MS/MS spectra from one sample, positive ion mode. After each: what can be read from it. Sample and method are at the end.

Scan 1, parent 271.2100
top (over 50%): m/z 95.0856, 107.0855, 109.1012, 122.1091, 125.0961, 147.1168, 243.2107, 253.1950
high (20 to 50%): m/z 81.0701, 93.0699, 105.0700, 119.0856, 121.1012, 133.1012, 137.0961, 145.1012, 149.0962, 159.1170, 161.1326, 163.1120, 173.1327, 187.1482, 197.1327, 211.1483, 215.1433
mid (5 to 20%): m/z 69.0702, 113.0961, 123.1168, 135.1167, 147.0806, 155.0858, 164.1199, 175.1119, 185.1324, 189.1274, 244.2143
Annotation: Low-mass fragments fit 123.1168 C9H15+, 109.1012 C8H13+, 95.0856 C7H11+, 81.0701 C6H9+, 69.0702 C5H9+. No formula scored well. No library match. Retention time: 5.2 min.

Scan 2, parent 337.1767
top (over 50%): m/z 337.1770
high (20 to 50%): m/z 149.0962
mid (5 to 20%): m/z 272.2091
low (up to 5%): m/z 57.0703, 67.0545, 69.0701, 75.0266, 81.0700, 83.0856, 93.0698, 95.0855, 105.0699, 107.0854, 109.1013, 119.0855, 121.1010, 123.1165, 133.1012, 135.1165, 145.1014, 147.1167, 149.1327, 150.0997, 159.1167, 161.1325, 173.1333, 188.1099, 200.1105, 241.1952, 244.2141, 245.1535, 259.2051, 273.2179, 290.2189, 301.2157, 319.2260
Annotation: [M+Na]+ of C20H26O3; a weak lead is 4-Oxoretinoic acid, CC(C=CC1=C(C)C(=O)CCC1(C)C)=CC=CC(C)=CC(=O)O or something close to it. A better scan would help confirm this. Retention time: 5.1 min.
Structure candidates for C20H26O3 [M+Na]+, most likely first: 4-Oxoretinoic acid, CC(C=CC1=C(C)C(=O)CCC1(C)C)=CC=CC(C)=CC(=O)O 0.28; CC(C)C1=C2C3CC=C(C=O)CC(=O)C3(C)CCC2(C=O)CC1 0.04; Momilactone A, C=CC1(C)CCC2C(=CC3OC(=O)C4(C)C(=O)CCC2(C)C34)C1 0.04; DACP analog of retinoic acid, CC(=O)C1=C(C=CC(C)=CC=CC(C)=CC(=O)O)C(C)(C)CC1 0.03; none of these 0.61
Peak formulas, by exact mass: 337.1770: precursor; 245.1535: C16H21O2+ (loss of C4H5NaO); 173.1333: C13H17+ (loss of C7H9NaO3); 161.1325: C12H17+ (loss of C8H9NaO3); 159.1167: C12H15+ (loss of C8H11NaO3); 149.0962: C10H13O+ (loss of C10H13NaO2); 147.1167: C11H15+ (loss of C9H11NaO3); 145.1014: C11H13+ (loss of C9H13NaO3); 135.1165: C10H15+; 133.1012: C10H13+; 123.1165: C9H15+; 121.1010: C9H13+; 119.0855: C9H11+; 109.1013: C8H13+; 107.0854: C8H11+; 105.0699: C8H9+; 95.0855: C7H11+; 93.0698: C7H9+; 81.0700: C6H9+; 69.0701: C5H9+

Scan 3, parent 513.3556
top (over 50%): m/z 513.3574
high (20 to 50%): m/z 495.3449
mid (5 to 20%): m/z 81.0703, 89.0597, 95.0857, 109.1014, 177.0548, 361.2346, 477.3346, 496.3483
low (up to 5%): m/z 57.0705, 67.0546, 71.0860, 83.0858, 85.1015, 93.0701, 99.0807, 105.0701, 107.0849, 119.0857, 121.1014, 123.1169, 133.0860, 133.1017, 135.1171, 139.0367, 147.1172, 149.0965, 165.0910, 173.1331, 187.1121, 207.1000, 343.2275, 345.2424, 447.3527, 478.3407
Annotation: Ion formula probably C32H49O5+. A better scan would help confirm this. Retention time: 5.2 min.
Structure candidates for C32H48O5 [M+H]+, most likely first: AKBA, CC(=O)OC1CCC2(C)C(CCC3(C)C2C(=O)C=C2C4C(C)C(C)CCC4(C)CCC23C)C1(C)C(=O)O 0.22; none of these 0.78
Peak formulas, by exact mass: 513.3574: precursor; 495.3449: C32H47O4+ (loss of H2O); 477.3346: C32H45O3+ (loss of 2 H2O); 345.2424: C22H33O3+ (loss of C10H16O2); 343.2275: C22H31O3+ (loss of C10H18O2); 187.1121: C13H15O+; 177.0548: C10H9O3+; 173.1331: C13H17+; 165.0910: C10H13O2+; 149.0965: C10H13O+; 147.1172: C11H15+; 135.1171: C10H15+; 133.1017: C10H13+; 123.1169: C9H15+; 121.1014: C9H13+; 119.0857: C9H11+; 109.1014: C8H13+; 107.0849: C8H11+; 105.0701: C8H9+; 99.0807: C6H11O+; 95.0857: C7H11+; 93.0701: C7H9+; 85.1015: C6H13+; 83.0858: C6H11+; 81.0703: C6H9+; 71.0860: C5H11+; 67.0546: C5H7+; 57.0705: C4H9+

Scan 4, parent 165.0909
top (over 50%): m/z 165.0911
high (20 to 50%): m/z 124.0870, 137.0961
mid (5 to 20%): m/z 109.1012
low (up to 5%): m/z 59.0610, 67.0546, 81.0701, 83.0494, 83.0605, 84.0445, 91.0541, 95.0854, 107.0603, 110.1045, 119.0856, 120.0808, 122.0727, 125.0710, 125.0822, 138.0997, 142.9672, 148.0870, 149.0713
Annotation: Ion C10H13O2+, likely [M+H]+ of C10H12O2; structure open. Retention time: 5.1 min.
Peak formulas, by exact mass: 165.0911: precursor; 137.0961: C9H13O+ (loss of CO); 119.0856: C9H11+ (loss of CH2O2); 109.1012: C8H13+ (loss of C2O2); 81.0701: C6H9+ (loss of C4H4O2); 67.0546: C5H7+ (loss of C5H6O2)

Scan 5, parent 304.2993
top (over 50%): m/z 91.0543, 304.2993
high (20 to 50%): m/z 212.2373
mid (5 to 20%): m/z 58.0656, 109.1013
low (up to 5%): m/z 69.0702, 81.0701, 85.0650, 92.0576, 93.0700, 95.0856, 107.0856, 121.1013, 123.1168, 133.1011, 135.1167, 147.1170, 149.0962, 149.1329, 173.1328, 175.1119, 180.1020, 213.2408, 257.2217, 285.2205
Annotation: [M]+ of C21H38N; a weak lead is Benzododecinium, CCCCCCCCCCCC[N+](C)(C)Cc1ccccc1 or something close to it. Class: Benzene and substituted derivatives. Retention time: 5.2 min.
Structure candidates for C21H38N [M]+, most likely first: Benzododecinium, CCCCCCCCCCCC[N+](C)(C)Cc1ccccc1 0.63; none of these 0.37
Peak formulas, by exact mass: 304.2993: precursor; 212.2373: C14H30N+ (loss of C7H8); 135.1167: C10H15+ (loss of C11H23N); 123.1168: C9H15+ (loss of C12H23N); 121.1013: C9H13+ (loss of C12H25N); 109.1013: C8H13+ (loss of C13H25N); 107.0856: C8H11+ (loss of C13H27N); 95.0856: C7H11+; 91.0543: C7H7+; 81.0701: C6H9+; 58.0656: C3H8N+

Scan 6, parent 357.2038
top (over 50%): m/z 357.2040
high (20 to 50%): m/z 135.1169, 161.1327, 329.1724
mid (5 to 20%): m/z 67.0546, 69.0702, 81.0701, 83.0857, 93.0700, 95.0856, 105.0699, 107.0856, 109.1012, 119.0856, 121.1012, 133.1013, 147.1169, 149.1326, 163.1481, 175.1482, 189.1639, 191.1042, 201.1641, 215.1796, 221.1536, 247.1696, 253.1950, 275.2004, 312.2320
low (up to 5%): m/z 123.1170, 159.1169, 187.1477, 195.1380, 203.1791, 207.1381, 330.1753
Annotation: Ion C20H30NaO4+, likely [M+Na]+ of C20H30O4; structure open. Retention time: 5.2 min.
Peak formulas, by exact mass: 357.2040: precursor; 329.1724: C18H26NaO4+ (loss of C2H4); 275.2004: C18H27O2+ (loss of C2H3NaO2); 253.1950: C19H25+ (loss of CH5NaO4); 247.1696: C16H23O2+ (loss of C4H7NaO2); 221.1536: C14H21O2+ (loss of C6H9NaO2); 215.1796: C16H23+ (loss of C4H7NaO4); 207.1381: C13H19O2+ (loss of C7H11NaO2); 203.1791: C15H23+ (loss of C5H7NaO4); 201.1641: C15H21+ (loss of C5H9NaO4); 195.1380: C12H19O2+ (loss of C8H11NaO2); 191.1042: C10H16NaO2+ (loss of C10H14O2); 189.1639: C14H21+ (loss of C6H9NaO4); 187.1477: C14H19+ (loss of C6H11NaO4); 175.1482: C13H19+ (loss of C7H11NaO4); 163.1481: C12H19+ (loss of C8H11NaO4); 161.1327: C12H17+ (loss of C8H13NaO4); 159.1169: C12H15+ (loss of C8H15NaO4); 149.1326: C11H17+; 147.1169: C11H15+; 135.1169: C10H15+; 133.1013: C10H13+; 123.1170: C9H15+; 121.1012: C9H13+; 119.0856: C9H11+; 109.1012: C8H13+; 107.0856: C8H11+; 105.0699: C8H9+; 95.0856: C7H11+; 93.0700: C7H9+; 83.0857: C6H11+; 81.0701: C6H9+; 69.0702: C5H9+; 67.0546: C5H7+

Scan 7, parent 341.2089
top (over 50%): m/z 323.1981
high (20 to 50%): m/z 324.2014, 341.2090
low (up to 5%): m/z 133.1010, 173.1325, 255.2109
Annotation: Ion C20H30NaO3+, likely [M+Na]+ of C20H30O3; structure open. Retention time: 5.2 min.
Structure candidates for C20H30O3 [M+Na]+, most likely first: 12-Hydroxyabietic acid, CC(C)C1=CC2=CCC3C(C)(C(=O)O)CCCC3(C)C2CC1O 0.06; (Ent-7alpha)-7-Hydroxy-8(14),15-pimaradien-19-oic acid, C=CC1(C)C=C2C(O)CC3C(C)(C(=O)O)CCCC3(C)C2CC1 0.06; none of these 0.88
Peak formulas, by exact mass: 341.2090: precursor; 323.1981: C20H28NaO2+ (loss of H2O)

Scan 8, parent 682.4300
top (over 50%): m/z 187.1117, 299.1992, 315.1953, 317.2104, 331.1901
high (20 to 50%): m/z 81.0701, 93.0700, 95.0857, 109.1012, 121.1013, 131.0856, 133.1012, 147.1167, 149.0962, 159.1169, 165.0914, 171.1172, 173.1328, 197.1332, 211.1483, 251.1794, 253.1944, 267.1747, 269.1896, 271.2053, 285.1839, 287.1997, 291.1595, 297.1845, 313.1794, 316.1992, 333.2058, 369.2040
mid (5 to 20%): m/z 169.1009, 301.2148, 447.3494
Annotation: Ion C40H60NO8+, likely [M+NH4]+ of C40H56O8; structure open. Retention time: 5.1 min.
Peak formulas, by exact mass: 369.2040: C23H29O4+; 333.2058: C20H29O4+; 331.1901: C20H27O4+; 317.2104: C20H29O3+; 315.1953: C20H27O3+; 313.1794: C20H25O3+; 301.2148: C20H29O2+; 299.1992: C20H27O2+; 297.1845: C20H25O2+; 291.1595: C17H23O4+; 287.1997: C19H27O2+; 285.1839: C19H25O2+; 271.2053: C19H27O+; 269.1896: C19H25O+; 267.1747: C19H23O+; 253.1944: C19H25+; 251.1794: C19H23+; 211.1483: C16H19+; 197.1332: C15H17+; 187.1117: C13H15O+; 173.1328: C13H17+; 171.1172: C13H15+; 169.1009: C13H13+; 165.0914: C10H13O2+; 159.1169: C12H15+; 149.0962: C10H13O+; 147.1167: C11H15+; 133.1012: C10H13+; 131.0856: C10H11+; 121.1013: C9H13+; 109.1012: C8H13+; 95.0857: C7H11+; 93.0700: C7H9+; 81.0701: C6H9+

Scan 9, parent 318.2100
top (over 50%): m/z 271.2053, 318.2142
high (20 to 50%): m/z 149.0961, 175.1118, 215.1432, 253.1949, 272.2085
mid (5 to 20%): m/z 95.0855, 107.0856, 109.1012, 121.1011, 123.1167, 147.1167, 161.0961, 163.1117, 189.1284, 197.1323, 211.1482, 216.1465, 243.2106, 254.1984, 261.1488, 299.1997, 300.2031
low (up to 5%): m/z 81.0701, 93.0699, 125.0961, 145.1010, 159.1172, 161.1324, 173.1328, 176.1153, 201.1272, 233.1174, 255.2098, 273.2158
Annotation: Low-mass fragments fit 123.1167 C9H15+, 109.1012 C8H13+, 107.0856 C8H11+, 95.0855 C7H11+. No formula scored well. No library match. Retention time: 5.1 min.

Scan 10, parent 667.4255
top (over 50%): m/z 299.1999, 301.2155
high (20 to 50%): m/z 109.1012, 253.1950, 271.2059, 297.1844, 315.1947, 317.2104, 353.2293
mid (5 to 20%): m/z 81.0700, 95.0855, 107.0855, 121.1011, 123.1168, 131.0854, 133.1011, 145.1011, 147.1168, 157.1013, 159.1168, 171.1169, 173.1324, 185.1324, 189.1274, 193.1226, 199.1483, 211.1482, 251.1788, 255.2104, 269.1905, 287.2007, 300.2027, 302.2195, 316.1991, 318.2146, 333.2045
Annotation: Low-mass fragments fit 173.1324 C13H17+, 171.1169 C13H15+, 159.1168 C12H15+, 157.1013 C12H13+, 147.1168 C11H15+, 145.1011 C11H13+, 133.1011 C10H13+, 131.0854 C10H11+, 123.1168 C9H15+, 121.1011 C9H13+, 109.1012 C8H13+, 107.0855 C8H11+, 95.0855 C7H11+, 81.0700 C6H9+. No formula scored well. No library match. Retention time: 5.2 min.

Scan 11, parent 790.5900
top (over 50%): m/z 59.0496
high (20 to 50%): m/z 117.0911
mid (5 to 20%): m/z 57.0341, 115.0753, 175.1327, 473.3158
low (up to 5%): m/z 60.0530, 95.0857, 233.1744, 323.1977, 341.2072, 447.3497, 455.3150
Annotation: [M+NH4]+ of C39H80O14, probably CC(O)COC(C)COC(C)COC(C)COC(C)COC(C)COC(C)COC(C)COC(C)COC(C)COC(C)COC(C)COC(C)CO. Class: Organooxygen compounds. Retention time: 5.2 min.
Structure candidates for C39H80O14 [M+NH4]+, most likely first: CC(O)COC(C)COC(C)COC(C)COC(C)COC(C)COC(C)COC(C)COC(C)COC(C)COC(C)COC(C)COC(C)CO 0.77; none of these 0.23
Peak formulas, by exact mass: 233.1744: C12H25O4+; 175.1327: C9H19O3+; 117.0911: C6H13O2+; 115.0753: C6H11O2+; 59.0496: C3H7O+; 57.0341: C3H5O+

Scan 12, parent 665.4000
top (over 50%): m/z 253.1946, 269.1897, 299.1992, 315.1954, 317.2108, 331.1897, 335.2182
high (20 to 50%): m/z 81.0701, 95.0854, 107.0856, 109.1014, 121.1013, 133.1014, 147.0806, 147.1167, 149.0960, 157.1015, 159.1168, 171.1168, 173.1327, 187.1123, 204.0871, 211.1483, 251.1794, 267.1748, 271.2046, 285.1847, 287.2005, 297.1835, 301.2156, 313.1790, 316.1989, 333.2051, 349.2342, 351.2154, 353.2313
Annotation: Low-mass fragments fit 173.1327 C13H17+, 171.1168 C13H15+, 159.1168 C12H15+, 157.1015 C12H13+, 147.1167 C11H15+, 133.1014 C10H13+, 121.1013 C9H13+, 109.1014 C8H13+, 107.0856 C8H11+, 95.0854 C7H11+, 81.0701 C6H9+. No formula scored well. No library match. Retention time: 5.1 min.

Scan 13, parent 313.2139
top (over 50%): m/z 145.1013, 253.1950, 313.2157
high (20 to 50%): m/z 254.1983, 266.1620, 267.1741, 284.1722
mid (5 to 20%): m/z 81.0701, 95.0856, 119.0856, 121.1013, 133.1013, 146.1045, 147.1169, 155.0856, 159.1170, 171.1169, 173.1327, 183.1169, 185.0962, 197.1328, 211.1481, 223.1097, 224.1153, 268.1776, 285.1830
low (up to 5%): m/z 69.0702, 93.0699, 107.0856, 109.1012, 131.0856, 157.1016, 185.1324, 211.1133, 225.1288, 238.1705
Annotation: Neutral losses: C2H4 to 285.1830. Low-mass fragments fit 173.1327 C13H17+, 159.1170 C12H15+, 147.1169 C11H15+, 145.1013 C11H13+, 133.1013 C10H13+, 121.1013 C9H13+, 119.0856 C9H11+, 95.0856 C7H11+, 81.0701 C6H9+. No formula scored well. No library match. Retention time: 5.2 min.

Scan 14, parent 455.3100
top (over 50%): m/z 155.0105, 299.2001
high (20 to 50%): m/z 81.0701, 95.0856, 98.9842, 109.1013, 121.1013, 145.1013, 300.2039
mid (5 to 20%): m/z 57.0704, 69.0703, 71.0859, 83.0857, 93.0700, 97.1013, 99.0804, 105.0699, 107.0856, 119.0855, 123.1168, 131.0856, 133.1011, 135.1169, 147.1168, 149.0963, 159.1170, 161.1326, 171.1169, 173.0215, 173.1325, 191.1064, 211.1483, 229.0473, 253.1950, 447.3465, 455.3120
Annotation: Ion formula probably C27H44NaO4+. This ion alone may not settle the call. Retention time: 5.2 min.
Peak formulas, by exact mass: 455.3120: precursor; 253.1950: C19H25+; 229.0473: C11H10NaO4+; 211.1483: C16H19+; 191.1064: C12H15O2+; 173.1325: C13H17+; 173.0215: C8H6NaO3+; 171.1169: C13H15+; 161.1326: C12H17+; 159.1170: C12H15+; 149.0963: C10H13O+; 147.1168: C11H15+; 145.1013: C11H13+; 135.1169: C10H15+; 133.1011: C10H13+; 131.0856: C10H11+; 123.1168: C9H15+; 121.1013: C9H13+; 119.0855: C9H11+; 109.1013: C8H13+; 107.0856: C8H11+; 105.0699: C8H9+; 99.0804: C6H11O+; 97.1013: C7H13+; 95.0856: C7H11+; 93.0700: C7H9+; 83.0857: C6H11+; 81.0701: C6H9+; 71.0859: C5H11+; 69.0703: C5H9+; 57.0704: C4H9+

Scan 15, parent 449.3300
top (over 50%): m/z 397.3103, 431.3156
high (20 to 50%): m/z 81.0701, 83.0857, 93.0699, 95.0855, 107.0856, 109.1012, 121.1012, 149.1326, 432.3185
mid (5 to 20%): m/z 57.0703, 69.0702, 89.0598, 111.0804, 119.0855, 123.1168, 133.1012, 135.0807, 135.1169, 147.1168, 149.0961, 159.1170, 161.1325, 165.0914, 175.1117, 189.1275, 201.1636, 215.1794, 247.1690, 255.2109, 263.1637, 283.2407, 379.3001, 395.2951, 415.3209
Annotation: Low-mass fragments fit 161.1325 C12H17+, 159.1170 C12H15+, 149.1326 C11H17+, 147.1168 C11H15+, 135.1169 C10H15+, 133.1012 C10H13+, 123.1168 C9H15+, 121.1012 C9H13+, 119.0855 C9H11+, 109.1012 C8H13+, 107.0856 C8H11+, 95.0855 C7H11+, 93.0699 C7H9+, 89.0598 C4H9O2+, 83.0857 C6H11+, 81.0701 C6H9+, 69.0702 C5H9+, 57.0703 C4H9+. No formula scored well. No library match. Retention time: 5.2 min.

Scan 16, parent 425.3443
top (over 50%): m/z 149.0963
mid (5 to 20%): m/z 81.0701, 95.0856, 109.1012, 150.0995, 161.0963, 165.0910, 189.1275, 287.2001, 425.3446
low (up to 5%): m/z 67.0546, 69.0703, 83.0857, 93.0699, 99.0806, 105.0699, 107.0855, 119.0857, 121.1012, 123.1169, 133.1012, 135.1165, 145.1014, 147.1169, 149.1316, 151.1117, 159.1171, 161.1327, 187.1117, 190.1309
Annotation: [M+H]+ of C29H44O2; a weak lead is alpha-Tocotrienol, CC(C)=CCCC(C)=CCCC(C)=CCCC1(C)CCc2c(C)c(O)c(C)c(C)c2O1 or something close to it. Class: Prenol lipids. Retention time: 5.2 min.
Structure candidates for C29H44O2 [M+H]+, most likely first: alpha-Tocotrienol, CC(C)=CCCC(C)=CCCC(C)=CCCC1(C)CCc2c(C)c(O)c(C)c(C)c2O1 0.31; CC(=CCCC(C)=CCCC(C)=CCCC1(C)CCc2c(C)cc(C)c(C)c2O1)CO (in silico) 0.06; CC(C)C1=C2C3CCC4C(C)(CCC5C(C)(C)CCCC54C)C3CCC2(C=O)CC1=O 0.03; none of these 0.60
Peak formulas, by exact mass: 425.3446: precursor; 287.2001: C19H27O2+ (loss of C10H18); 189.1275: C13H17O+; 165.0910: C10H13O2+; 161.0963: C11H13O+; 151.1117: C10H15O+; 149.0963: C10H13O+; 133.1012: C10H13+; 123.1169: C9H15+; 121.1012: C9H13+; 109.1012: C8H13+; 107.0855: C8H11+; 95.0856: C7H11+; 93.0699: C7H9+; 81.0701: C6H9+

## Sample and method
Source: Rattus norvegicus
MS platform: Q Exactive
Study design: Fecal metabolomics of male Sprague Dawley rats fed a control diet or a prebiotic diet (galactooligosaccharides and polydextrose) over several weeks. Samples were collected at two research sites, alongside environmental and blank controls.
Material: feces
Project: ONR RatStudy
Keywords: Sleep Deprivation
